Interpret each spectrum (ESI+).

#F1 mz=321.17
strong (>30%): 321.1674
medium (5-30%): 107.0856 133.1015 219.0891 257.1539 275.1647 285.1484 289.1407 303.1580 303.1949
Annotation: By mass alone: 133.1015 C10H13+, 107.0856 C8H11+. No formula scored well. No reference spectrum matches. Elutes at 7.8 min.

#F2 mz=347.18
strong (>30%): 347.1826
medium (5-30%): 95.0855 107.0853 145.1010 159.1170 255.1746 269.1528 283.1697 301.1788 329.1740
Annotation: By mass alone: 159.1170 C12H15+, 145.1010 C11H13+, 107.0853 C8H11+, 95.0855 C7H11+. No formula scored well. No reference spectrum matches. Elutes at 7.7 min.

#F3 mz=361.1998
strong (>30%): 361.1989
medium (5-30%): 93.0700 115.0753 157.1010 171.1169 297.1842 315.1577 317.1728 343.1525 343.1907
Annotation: By mass alone: 171.1169 C13H15+, 157.1010 C12H13+, 93.0700 C7H9+. No formula scored well. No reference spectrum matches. Elutes at 7.8 min.

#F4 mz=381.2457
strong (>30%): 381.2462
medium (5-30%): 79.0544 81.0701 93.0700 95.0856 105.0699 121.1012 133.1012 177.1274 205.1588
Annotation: By mass alone: 133.1012 C10H13+, 121.1012 C9H13+, 105.0699 C8H9+, 95.0856 C7H11+, 93.0700 C7H9+, 81.0701 C6H9+, 79.0544 C6H7+. No formula scored well. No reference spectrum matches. Elutes at 8.1 min.

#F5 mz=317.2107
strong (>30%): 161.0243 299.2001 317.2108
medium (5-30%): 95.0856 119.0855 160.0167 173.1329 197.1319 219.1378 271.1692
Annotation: By mass alone: 173.1329 C13H17+, 119.0855 C9H11+, 95.0856 C7H11+. No formula scored well. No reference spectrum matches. Elutes at 8.1 min.

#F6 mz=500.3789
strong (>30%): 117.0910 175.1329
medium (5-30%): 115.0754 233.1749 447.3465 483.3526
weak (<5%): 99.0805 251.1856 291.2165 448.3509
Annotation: By mass alone: 117.0910 C6H13O2+, 115.0754 C6H11O2+. No formula scored well. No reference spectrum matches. Elutes at 7.7 min.

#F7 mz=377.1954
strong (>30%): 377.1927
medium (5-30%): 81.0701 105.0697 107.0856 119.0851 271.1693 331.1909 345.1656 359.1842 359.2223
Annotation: By mass alone: 119.0851 C9H11+, 107.0856 C8H11+, 105.0697 C8H9+, 81.0701 C6H9+. No formula scored well. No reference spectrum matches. Elutes at 8.2 min.

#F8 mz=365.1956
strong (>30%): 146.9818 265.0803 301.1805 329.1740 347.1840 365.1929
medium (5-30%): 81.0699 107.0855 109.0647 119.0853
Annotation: By mass alone: 119.0853 C9H11+, 107.0855 C8H11+, 81.0699 C6H9+. No formula scored well. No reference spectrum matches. Elutes at 8.2 min.

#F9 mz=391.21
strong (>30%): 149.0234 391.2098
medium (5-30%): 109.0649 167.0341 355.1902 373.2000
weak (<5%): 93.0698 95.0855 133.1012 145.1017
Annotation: By mass alone: 109.0649 C7H9O+. No formula scored well. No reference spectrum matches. Elutes at 7.8 min.

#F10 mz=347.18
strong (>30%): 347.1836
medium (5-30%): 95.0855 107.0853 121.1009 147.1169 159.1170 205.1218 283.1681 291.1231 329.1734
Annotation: By mass alone: 159.1170 C12H15+, 147.1169 C11H15+, 121.1009 C9H13+, 107.0853 C8H11+, 95.0855 C7H11+. No formula scored well. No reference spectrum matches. Elutes at 8.1 min.

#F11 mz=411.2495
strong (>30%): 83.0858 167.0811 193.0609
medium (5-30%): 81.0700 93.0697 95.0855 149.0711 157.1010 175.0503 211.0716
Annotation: By mass alone: 157.1010 C12H13+, 95.0855 C7H11+, 93.0697 C7H9+, 83.0858 C6H11+, 81.0700 C6H9+. No formula scored well. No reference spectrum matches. Elutes at 7.9 min.

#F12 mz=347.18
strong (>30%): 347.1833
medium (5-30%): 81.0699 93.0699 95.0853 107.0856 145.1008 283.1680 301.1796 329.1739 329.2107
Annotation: By mass alone: 145.1008 C11H13+, 107.0856 C8H11+, 95.0853 C7H11+, 93.0699 C7H9+, 81.0699 C6H9+. No formula scored well. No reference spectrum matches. Elutes at 8.0 min.

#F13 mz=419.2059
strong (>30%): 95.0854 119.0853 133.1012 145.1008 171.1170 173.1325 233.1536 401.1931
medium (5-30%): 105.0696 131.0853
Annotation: By mass alone: 173.1325 C13H17+, 171.1170 C13H15+, 145.1008 C11H13+, 133.1012 C10H13+, 131.0853 C10H11+, 119.0853 C9H11+, 105.0696 C8H9+, 95.0854 C7H11+. No formula scored well. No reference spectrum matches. Elutes at 7.9 min.

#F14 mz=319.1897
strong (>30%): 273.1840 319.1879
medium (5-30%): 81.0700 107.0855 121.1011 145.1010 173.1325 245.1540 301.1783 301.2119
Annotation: By mass alone: 173.1325 C13H17+, 145.1010 C11H13+, 121.1011 C9H13+, 107.0855 C8H11+, 81.0700 C6H9+. No formula scored well. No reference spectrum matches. Elutes at 8.1 min.

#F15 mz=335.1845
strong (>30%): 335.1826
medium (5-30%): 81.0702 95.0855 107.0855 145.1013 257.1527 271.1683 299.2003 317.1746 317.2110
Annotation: By mass alone: 145.1013 C11H13+, 107.0855 C8H11+, 95.0855 C7H11+, 81.0702 C6H9+. No formula scored well. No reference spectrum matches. Elutes at 8.0 min.

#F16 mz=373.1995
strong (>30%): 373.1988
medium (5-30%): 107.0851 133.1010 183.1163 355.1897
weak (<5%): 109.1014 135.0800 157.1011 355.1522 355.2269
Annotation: By mass alone: 157.1011 C12H13+, 133.1010 C10H13+, 109.1014 C8H13+, 107.0851 C8H11+. No formula scored well. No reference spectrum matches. Elutes at 7.9 min.

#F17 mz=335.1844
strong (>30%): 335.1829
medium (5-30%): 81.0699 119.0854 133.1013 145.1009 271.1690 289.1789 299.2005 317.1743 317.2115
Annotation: By mass alone: 145.1009 C11H13+, 133.1013 C10H13+, 119.0854 C9H11+, 81.0699 C6H9+. No formula scored well. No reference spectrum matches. Elutes at 7.8 min.

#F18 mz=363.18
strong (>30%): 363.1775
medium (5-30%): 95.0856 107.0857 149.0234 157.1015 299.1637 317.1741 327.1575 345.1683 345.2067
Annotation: By mass alone: 157.1015 C12H13+, 107.0857 C8H11+, 95.0856 C7H11+. No formula scored well. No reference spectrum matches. Elutes at 7.7 min.

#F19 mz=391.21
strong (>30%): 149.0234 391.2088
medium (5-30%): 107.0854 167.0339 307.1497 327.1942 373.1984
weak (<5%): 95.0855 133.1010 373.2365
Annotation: By mass alone: 107.0854 C8H11+. No formula scored well. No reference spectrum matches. Elutes at 8.2 min.

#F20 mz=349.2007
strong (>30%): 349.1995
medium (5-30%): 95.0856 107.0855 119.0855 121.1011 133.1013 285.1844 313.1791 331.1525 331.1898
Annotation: By mass alone: 133.1013 C10H13+, 121.1011 C9H13+, 119.0855 C9H11+, 107.0855 C8H11+, 95.0856 C7H11+. No formula scored well. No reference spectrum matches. Elutes at 7.9 min.

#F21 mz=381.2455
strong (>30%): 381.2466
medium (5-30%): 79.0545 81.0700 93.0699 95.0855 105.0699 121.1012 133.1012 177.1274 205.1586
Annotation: By mass alone: 133.1012 C10H13+, 121.1012 C9H13+, 105.0699 C8H9+, 95.0855 C7H11+, 93.0699 C7H9+, 81.0700 C6H9+, 79.0545 C6H7+. No formula scored well. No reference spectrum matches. Elutes at 8.2 min.

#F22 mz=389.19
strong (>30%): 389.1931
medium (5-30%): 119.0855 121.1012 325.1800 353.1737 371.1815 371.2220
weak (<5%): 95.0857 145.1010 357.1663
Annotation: By mass alone: 145.1010 C11H13+, 121.1012 C9H13+, 119.0855 C9H11+, 95.0857 C7H11+. No formula scored well. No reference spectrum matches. Elutes at 7.7 min.

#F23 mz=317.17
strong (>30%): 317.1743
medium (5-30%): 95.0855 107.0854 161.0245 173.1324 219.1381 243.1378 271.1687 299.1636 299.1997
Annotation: By mass alone: 173.1324 C13H17+, 107.0854 C8H11+, 95.0855 C7H11+. No formula scored well. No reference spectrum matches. Elutes at 8.1 min.

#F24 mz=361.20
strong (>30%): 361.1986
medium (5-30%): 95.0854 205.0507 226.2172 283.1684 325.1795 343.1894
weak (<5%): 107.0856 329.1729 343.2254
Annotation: By mass alone: 107.0856 C8H11+, 95.0854 C7H11+. No formula scored well. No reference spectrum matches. Elutes at 8.2 min.

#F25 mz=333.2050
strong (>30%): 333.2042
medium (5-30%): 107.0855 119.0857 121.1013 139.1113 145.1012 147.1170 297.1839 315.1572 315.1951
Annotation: By mass alone: 147.1170 C11H15+, 145.1012 C11H13+, 121.1013 C9H13+, 119.0857 C9H11+, 107.0855 C8H11+. No formula scored well. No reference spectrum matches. Elutes at 8.2 min.

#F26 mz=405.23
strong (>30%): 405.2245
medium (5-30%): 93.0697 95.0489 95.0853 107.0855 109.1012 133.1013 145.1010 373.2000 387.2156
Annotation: By mass alone: 145.1010 C11H13+, 133.1013 C10H13+, 109.1012 C8H13+, 107.0855 C8H11+, 95.0853 C7H11+, 93.0697 C7H9+. No formula scored well. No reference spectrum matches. Elutes at 8.2 min.

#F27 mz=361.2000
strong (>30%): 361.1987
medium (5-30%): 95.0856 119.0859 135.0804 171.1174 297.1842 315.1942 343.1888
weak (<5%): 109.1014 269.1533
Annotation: By mass alone: 171.1174 C13H15+, 119.0859 C9H11+, 109.1014 C8H13+, 95.0856 C7H11+. No formula scored well. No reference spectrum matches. Elutes at 8.1 min.

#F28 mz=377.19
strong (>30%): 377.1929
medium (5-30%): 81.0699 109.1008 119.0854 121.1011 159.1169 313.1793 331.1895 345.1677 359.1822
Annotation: By mass alone: 159.1169 C12H15+, 121.1011 C9H13+, 119.0854 C9H11+, 109.1008 C8H13+, 81.0699 C6H9+. No formula scored well. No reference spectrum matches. Elutes at 7.8 min.

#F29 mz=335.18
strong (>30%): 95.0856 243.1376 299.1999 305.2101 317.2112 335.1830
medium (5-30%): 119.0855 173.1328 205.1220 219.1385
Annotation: Likely calcium adduct ion: CaC14H33NO3S+. Estimated probability 0.54. Elutes at 8.1 min.

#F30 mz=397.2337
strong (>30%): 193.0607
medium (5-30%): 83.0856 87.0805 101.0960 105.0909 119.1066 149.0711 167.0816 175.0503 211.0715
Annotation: By mass alone: 167.0816 C8H11N2O2+, 119.1066 C6H15O2+, 105.0909 C5H13O2+, 87.0805 C5H11O+, 83.0856 C6H11+. No formula scored well. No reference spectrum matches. Elutes at 7.7 min.

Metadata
Source given for the study: environmental samples
Instrument: Q Exactive
Material: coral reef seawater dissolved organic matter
Setting: coral reef
Extract: PPL solid phase extraction
Project: Coral Reef DOM - HRAMP
